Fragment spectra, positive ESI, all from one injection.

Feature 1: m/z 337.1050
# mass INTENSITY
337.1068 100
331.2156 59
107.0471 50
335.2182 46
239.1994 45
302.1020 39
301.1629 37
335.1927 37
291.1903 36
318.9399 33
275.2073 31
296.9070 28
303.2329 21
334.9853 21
Ion formula probably C18H18NaO5+. This ion alone may not settle the call. Much of the strong signal is not assigned to this ion. Eluted at 326 s.

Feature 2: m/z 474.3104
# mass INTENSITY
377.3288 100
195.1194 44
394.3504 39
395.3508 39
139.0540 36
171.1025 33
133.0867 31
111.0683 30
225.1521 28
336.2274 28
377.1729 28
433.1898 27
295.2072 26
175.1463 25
Ion formula probably C21H48NO8S+. Likely class: Organic sulfuric acids and derivatives. A better scan would help confirm this. (p = 0.79). Eluted at 376 s.
Peaks: 133.0867 = C6H13O3+; 139.0540 = C11H7+; 171.1025 = C9H15O3+; 175.1463 = C13H19+; 195.1194 = C12H19S+; 295.2072 = C18H31OS+; 377.3288 = C21H45O5+

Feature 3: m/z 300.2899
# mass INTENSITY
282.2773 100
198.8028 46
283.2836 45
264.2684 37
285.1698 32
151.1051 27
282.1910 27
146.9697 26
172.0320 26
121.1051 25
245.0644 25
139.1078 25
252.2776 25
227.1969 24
Ion formula C18H38NO2+; adduct and structure open. Much of the strong signal is not assigned to this ion. Eluted at 342 s.

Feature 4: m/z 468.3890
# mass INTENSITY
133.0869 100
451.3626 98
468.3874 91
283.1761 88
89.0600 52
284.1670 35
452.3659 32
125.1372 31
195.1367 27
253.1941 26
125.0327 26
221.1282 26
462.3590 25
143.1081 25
Ion formula probably C24H54NO7+. Eluted at 411 s.

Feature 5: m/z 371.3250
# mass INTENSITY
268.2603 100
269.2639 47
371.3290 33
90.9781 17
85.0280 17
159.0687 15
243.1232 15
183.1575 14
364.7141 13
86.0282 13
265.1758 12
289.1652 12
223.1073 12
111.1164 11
Ion formula probably C21H43N2O3+. A better scan would help confirm this. Much of the strong signal is not assigned to this ion. Eluted at 326 s.

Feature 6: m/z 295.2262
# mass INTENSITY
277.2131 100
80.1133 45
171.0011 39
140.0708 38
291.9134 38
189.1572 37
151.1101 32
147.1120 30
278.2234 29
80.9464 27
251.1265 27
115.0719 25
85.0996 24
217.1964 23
Ion formula probably C18H31O3+. Much of the strong signal is not assigned to this ion. Eluted at 385 s.

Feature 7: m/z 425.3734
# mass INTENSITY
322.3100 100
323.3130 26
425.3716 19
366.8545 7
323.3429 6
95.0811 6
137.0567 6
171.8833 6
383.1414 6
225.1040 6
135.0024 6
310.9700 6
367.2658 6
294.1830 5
Likely formula C25H48N2O3 ([M+H]+, ion C25H49N2O3+). (p = 0.83). Eluted at 371 s.
Candidates, with the chance of each: 0.29 CCCCCCCCC=CCCCCCCCC(=O)NCCC[N+](C)(C)CC(=O)[O-] as [M+H]+; 0.11 CCCCCCCCC=CCCCCCCCC(=O)NCCC[N+](C)(C)CC(=O)O as [M]+; 0.60 none of these
Peaks: 322.3100 = C21H40NO+; 323.3429 = C21H43N2+; 425.3716 = precursor

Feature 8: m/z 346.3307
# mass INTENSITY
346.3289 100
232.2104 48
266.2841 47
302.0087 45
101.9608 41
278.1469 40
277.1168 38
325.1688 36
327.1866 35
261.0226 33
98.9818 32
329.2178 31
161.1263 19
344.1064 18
Ion formula probably C20H44NO3+. A better scan would help confirm this. Much of the strong signal is not assigned to this ion. Eluted at 365 s.

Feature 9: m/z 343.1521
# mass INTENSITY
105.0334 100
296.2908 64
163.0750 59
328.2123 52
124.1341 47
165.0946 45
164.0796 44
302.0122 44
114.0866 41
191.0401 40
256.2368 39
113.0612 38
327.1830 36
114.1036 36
Ion formula C20H23O5+; adduct and structure open. A better scan would help confirm this. Much of the strong signal is not assigned to this ion. Eluted at 370 s.

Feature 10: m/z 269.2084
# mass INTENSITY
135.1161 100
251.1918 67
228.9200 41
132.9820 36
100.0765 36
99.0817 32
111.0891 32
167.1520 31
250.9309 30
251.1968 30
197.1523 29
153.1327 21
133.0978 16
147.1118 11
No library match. Formula: undetermined. Neutral losses: H2O to 251.1968. Eluted at 353 s.

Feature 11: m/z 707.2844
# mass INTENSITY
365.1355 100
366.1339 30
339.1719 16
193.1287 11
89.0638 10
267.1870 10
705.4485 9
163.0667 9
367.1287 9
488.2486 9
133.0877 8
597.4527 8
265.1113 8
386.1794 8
[2M+Na]+ of C20H22O5; a weak lead is Di(propylene glycol) dibenzoate, CC(COCC(C)OC(=O)c1ccccc1)OC(=O)c1ccccc1 or something close to it. This ion alone may not settle the call. (p = 0.61). Eluted at 380 s.
Peaks: 367.1287 = C23H20NaO3+

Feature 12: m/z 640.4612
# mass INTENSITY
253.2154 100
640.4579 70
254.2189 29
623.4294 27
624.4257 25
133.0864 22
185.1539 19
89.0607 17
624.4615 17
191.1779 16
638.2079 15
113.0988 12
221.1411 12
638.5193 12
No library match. Formula: undetermined. Small ions: 89.0607 C4H9O2+. Commonly read as 89.0607 (polyethylene glycol unit), though other structures fit. Eluted at 403 s.

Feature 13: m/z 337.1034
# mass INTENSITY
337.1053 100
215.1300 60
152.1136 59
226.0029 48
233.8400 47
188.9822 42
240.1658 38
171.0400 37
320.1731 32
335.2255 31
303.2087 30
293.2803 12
Ion formula probably C18H18NaO5+. This ion alone may not settle the call. Much of the strong signal is not assigned to this ion. Eluted at 349 s.

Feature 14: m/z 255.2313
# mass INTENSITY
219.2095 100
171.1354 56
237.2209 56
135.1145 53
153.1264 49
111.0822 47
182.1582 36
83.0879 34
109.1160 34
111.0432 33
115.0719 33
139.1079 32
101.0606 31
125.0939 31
Ion formula C16H31O2+; adduct and structure open. Much of the strong signal is not assigned to this ion. Eluted at 377 s.

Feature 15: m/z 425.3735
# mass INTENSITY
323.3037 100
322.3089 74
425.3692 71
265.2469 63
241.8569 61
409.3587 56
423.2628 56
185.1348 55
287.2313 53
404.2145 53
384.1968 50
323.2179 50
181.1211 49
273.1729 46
Ion formula probably C25H49N2O3+. A better scan would help confirm this. Much of the strong signal is not assigned to this ion. Eluted at 373 s.

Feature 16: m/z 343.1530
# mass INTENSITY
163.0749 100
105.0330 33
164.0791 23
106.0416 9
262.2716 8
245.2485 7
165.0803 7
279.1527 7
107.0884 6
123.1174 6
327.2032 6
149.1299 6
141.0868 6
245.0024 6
[M+H]+ of C20H22O5; best candidate, uncertain: Di(propylene glycol) dibenzoate, CC(COCC(C)OC(=O)c1ccccc1)OC(=O)c1ccccc1. A better scan would help confirm this. (p = 0.56). Eluted at 379 s.
Candidates for C20H22O5 [M+H]+, with the chance of each: 0.56 Di(propylene glycol) dibenzoate, CC(COCC(C)OC(=O)c1ccccc1)OC(=O)c1ccccc1; 0.06 2-(2-benzoyloxypropoxy)propyl benzoate, CC(COC(=O)c1ccccc1)OCC(C)OC(=O)c1ccccc1; 0.05 3-(3-benzoyloxypropoxy)propyl benzoate, O=C(OCCCOCCCOC(=O)c1ccccc1)c1ccccc1; 0.33 none of these
Peaks: 105.0330 = C7H5O+; 123.1174 = C9H15+; 163.0749 = C10H11O2+

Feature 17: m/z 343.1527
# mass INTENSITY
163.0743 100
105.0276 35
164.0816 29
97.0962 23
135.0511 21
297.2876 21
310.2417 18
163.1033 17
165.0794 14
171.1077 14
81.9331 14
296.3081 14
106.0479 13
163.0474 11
[M+H]+ of C20H22O5, probably Di(propylene glycol) dibenzoate, CC(COCC(C)OC(=O)c1ccccc1)OC(=O)c1ccccc1. Much of the strong signal is not assigned to this ion. Eluted at 376 s.

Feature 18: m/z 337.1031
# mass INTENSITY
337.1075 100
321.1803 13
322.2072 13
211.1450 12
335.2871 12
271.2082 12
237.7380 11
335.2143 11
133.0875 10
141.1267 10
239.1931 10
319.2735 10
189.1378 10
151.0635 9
Ion formula C18H18NaO5+; adduct and structure open. This ion alone may not settle the call. Eluted at 333 s.

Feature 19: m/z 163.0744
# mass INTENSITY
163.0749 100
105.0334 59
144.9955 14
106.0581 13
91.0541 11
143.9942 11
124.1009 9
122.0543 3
Likely formula C10H10O2 ([M+H]+, ion C10H11O2+). (p = 0.74). Eluted at 377 s.
Candidates for C10H10O2 [M+H]+, with the chance of each: 0.43 Allyl benzoate, C=CCOC(=O)c1ccccc1; 0.06 Benzoylacetone, CC(=O)CC(=O)c1ccccc1; 0.51 none of these
Peaks: 91.0541 = C7H7+; 105.0334 = C7H5O+; 163.0749 = precursor

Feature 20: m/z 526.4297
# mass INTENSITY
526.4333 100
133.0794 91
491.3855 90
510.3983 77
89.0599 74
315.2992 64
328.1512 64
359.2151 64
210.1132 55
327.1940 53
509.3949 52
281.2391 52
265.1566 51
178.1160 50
Ion formula probably C27H60NO8+. A better scan would help confirm this. Much of the strong signal is not assigned to this ion. Eluted at 409 s.

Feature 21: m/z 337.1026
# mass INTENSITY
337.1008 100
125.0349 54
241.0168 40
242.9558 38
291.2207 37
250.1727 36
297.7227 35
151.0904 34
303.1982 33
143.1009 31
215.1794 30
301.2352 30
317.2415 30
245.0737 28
Ion formula probably C18H18NaO5+. This ion alone may not settle the call. Much of the strong signal is not assigned to this ion. Eluted at 345 s.

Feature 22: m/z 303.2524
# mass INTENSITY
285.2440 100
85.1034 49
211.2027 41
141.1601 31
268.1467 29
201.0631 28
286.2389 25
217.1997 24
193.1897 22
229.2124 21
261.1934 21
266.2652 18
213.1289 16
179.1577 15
Likely the lipid MG 14:0 (C17H34O4, [M+H]+). Much of the strong signal is not assigned to this ion. Eluted at 399 s.

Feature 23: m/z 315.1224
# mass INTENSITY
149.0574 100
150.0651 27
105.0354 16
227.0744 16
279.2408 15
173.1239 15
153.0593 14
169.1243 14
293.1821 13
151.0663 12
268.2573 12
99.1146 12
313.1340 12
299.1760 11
Ion formula C18H19O5+; adduct and structure open. A better scan would help confirm this. Much of the strong signal is not assigned to this ion. Eluted at 338 s.

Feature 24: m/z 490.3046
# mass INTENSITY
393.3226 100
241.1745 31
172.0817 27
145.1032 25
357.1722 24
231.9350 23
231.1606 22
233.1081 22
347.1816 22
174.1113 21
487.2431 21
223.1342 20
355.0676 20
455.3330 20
Ion formula C21H48NO9S+; adduct and structure open. A better scan would help confirm this. Much of the strong signal is not assigned to this ion. Eluted at 361 s.

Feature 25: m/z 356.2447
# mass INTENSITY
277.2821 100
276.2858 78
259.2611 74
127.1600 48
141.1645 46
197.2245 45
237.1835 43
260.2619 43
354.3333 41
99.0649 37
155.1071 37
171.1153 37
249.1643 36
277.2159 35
Ion formula probably C19H34NO5+. A better scan would help confirm this. Much of the strong signal is not assigned to this ion. Eluted at 404 s.

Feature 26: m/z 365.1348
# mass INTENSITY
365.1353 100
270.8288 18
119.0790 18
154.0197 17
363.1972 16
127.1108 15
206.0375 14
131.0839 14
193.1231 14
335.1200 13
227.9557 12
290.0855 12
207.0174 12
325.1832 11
Ion formula C20H22NaO5+; adduct and structure open. This ion alone may not settle the call. Eluted at 370 s.

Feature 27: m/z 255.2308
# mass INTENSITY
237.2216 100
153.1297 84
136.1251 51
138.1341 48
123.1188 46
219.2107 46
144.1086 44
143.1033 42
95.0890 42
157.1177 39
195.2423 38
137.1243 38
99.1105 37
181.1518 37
Ion formula probably C16H31O2+. Much of the strong signal is not assigned to this ion. Eluted at 370 s.

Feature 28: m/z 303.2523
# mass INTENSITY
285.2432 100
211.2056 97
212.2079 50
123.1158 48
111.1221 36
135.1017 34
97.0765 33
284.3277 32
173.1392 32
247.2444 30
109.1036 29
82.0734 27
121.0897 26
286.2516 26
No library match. Formula: undetermined. Neutral losses: H2O to 285.2432. Small ions: 135.1017 C6H15O3+, 97.0765 C5H9N2+. Eluted at 405 s.

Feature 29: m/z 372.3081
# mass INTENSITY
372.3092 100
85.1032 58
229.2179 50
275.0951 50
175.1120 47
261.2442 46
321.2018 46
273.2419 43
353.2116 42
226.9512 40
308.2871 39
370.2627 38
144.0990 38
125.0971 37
Ion formula probably C21H42NO4+. A better scan would help confirm this. Much of the strong signal is not assigned to this ion. Eluted at 347 s.

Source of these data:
Organism or sample type: Homo sapiens
Acquired on: maXis
Treatment: no beauty products
Method: C18 positive ESI, maXis Q-TOF
Clinical group: healthy
Time: week 1.5
Material: skin swab, Face
Dataset: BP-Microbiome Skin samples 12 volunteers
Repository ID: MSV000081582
